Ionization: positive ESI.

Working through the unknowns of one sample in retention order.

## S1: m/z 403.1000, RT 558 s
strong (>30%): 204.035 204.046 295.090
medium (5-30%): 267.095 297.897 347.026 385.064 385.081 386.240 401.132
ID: Ranked ion formulas (unconfirmed): C22H16ClN4O2+ (score 0.11, explains 58%).

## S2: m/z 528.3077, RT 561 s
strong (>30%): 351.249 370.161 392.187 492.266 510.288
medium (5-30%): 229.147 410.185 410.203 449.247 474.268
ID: Neutral losses: 3 H2O to 474.268.

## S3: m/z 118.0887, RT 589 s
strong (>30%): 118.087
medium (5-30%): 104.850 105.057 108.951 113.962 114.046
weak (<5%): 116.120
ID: Tentative composition C5H12NO2+. A better scan would help confirm this.
